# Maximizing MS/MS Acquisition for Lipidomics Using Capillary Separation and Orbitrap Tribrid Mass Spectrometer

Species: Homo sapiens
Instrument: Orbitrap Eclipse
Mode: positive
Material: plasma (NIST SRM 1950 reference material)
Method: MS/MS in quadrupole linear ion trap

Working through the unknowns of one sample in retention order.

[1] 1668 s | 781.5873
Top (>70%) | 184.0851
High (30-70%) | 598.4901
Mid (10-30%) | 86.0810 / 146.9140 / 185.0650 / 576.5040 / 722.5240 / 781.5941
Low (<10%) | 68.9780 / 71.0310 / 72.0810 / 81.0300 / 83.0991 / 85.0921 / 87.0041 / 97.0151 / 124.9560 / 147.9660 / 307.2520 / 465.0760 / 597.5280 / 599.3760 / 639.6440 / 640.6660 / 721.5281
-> Tentative composition C44H82N2O7P+. Another ion of the same compound would help confirm this.
Peaks: m/z 722.5240 C42H75O7P+•

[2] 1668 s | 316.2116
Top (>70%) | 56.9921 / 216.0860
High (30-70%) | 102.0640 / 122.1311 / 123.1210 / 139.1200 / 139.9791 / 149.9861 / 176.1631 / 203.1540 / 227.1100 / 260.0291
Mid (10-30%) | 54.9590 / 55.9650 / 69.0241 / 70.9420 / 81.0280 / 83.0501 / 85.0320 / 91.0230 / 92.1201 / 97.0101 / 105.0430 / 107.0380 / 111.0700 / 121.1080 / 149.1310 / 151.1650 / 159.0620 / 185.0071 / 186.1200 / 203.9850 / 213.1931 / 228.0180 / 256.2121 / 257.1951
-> Tentative composition C16H30NO5+. Some main peaks are unassigned, so the spectrum may be mixed.

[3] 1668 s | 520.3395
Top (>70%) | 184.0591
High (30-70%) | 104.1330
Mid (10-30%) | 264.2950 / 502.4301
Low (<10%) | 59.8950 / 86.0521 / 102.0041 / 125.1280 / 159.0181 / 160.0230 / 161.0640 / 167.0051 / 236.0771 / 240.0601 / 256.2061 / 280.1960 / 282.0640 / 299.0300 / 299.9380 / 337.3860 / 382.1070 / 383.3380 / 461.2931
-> C26H51NO7P+; most likely C26H50NO7P as [M+H]+. No structure assigned. Likely class: Glycerophospholipids. A better scan would help confirm this.
Peaks: m/z 184.0591 C8H10NO4+

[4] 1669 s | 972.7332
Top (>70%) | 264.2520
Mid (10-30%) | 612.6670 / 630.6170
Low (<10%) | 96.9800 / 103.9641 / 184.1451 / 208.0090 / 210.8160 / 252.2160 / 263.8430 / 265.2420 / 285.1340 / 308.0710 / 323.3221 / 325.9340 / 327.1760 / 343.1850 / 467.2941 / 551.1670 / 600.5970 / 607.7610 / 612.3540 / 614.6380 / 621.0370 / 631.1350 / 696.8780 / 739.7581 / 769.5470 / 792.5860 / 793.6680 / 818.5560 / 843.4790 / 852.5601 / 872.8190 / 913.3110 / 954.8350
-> Tentative composition C54H102NO13+. Some main peaks are unassigned, so the spectrum may be mixed.

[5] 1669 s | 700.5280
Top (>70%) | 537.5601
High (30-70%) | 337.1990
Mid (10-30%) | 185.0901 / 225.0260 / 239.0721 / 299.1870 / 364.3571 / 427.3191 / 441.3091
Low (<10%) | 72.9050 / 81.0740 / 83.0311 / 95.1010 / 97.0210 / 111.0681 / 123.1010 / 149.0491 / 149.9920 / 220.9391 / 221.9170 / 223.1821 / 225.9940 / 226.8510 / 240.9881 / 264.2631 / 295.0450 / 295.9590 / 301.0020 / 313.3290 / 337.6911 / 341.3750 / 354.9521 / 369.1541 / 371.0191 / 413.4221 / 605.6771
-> Tentative composition C39H75NO7P+. Likely class: Glycerophospholipids.
Peaks: m/z 299.1870 C19H25NO2+• | m/z 364.3571 C24H46NO+ | m/z 537.5601 C36H73O2+

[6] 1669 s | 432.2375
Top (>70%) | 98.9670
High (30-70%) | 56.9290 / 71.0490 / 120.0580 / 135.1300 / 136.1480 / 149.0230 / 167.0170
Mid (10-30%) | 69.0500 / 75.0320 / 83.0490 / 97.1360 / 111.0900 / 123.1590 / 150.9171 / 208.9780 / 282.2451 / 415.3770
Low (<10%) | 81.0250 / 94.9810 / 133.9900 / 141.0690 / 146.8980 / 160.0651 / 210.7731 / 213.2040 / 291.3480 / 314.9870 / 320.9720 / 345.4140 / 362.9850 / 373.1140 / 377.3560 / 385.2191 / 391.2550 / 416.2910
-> No formula scored well. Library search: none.

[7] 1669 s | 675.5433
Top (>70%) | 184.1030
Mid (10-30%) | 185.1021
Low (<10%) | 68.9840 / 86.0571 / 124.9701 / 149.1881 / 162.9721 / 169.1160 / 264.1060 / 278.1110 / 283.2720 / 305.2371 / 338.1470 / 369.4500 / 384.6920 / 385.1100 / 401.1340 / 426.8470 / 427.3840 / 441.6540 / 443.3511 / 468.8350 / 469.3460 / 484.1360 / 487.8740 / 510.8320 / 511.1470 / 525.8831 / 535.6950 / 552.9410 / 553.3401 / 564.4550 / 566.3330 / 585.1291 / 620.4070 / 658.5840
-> Ion formula C37H76N2O6P+; adduct and structure open. A better scan would help confirm this. Some main peaks are unassigned, so the spectrum may be mixed.

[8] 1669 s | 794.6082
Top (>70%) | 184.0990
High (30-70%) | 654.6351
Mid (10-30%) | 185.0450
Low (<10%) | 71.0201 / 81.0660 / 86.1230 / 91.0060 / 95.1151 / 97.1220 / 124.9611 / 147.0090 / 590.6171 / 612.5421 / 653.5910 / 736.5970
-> Tentative composition C46H85NO7P+. A better scan would help confirm this. Some main peaks are unassigned, so the spectrum may be mixed.

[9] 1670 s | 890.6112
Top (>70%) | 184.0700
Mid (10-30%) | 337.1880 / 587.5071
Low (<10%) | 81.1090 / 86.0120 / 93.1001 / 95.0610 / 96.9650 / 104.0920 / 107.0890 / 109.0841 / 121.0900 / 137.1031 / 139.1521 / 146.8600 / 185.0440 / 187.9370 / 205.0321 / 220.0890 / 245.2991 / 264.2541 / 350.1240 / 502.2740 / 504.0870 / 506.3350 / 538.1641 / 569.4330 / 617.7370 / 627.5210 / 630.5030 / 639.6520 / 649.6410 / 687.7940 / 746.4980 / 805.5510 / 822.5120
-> Tentative composition C47H89NO12P+.

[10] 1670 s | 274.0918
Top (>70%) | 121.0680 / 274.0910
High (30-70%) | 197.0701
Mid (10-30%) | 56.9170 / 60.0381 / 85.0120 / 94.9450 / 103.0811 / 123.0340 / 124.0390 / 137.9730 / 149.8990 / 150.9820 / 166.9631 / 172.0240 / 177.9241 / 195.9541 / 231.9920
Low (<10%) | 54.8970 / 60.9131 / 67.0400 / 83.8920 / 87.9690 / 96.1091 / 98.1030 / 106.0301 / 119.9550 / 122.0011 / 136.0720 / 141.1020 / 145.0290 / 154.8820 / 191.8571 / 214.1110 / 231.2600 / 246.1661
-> No formula scored well. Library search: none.

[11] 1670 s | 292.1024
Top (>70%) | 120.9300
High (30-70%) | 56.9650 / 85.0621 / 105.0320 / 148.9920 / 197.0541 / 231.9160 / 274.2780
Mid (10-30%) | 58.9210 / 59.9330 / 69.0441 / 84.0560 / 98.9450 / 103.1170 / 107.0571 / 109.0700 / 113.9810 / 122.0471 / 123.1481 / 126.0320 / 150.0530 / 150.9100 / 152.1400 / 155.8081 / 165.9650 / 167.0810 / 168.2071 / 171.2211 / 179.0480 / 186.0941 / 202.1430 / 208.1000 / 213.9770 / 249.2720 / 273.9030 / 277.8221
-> No formula scored well. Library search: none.

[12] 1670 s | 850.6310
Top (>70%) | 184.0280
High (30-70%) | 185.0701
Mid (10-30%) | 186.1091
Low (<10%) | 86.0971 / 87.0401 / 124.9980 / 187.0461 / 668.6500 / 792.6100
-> Tentative composition C49H89NO8P+.
Peaks: m/z 86.0971 C5H12N+ | m/z 184.0280 C8H9O3P+•

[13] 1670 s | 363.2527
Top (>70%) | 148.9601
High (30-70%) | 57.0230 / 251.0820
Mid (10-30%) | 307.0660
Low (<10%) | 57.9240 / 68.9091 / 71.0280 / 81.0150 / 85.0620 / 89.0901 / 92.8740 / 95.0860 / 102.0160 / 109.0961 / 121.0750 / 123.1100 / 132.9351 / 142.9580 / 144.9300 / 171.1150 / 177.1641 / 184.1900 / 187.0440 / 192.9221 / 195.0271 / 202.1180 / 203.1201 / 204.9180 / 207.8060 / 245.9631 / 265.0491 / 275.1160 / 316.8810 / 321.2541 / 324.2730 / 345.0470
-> Tentative composition C22H35O4+. Some main peaks are unassigned, so the spectrum may be mixed.

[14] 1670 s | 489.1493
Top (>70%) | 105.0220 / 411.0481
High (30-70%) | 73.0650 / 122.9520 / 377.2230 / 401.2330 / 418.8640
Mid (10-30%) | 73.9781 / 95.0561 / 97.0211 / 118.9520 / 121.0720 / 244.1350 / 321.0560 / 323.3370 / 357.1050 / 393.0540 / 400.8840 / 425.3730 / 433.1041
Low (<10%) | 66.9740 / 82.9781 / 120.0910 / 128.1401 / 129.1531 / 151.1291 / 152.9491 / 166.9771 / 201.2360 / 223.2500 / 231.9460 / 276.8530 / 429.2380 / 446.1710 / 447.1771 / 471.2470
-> Neutral losses: C5H8O4 to 357.1050. No formula scored well. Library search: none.

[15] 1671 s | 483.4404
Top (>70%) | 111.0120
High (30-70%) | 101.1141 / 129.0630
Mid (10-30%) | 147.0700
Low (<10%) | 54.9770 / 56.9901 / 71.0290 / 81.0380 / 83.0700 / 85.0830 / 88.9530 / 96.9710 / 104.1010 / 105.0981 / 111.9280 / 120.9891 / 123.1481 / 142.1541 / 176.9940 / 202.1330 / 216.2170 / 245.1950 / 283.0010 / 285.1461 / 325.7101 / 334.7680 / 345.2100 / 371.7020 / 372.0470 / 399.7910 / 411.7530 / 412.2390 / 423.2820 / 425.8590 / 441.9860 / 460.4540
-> Ion formula C30H59O4+; adduct and structure open. A better scan would help confirm this. Some main peaks are unassigned, so the spectrum may be mixed.
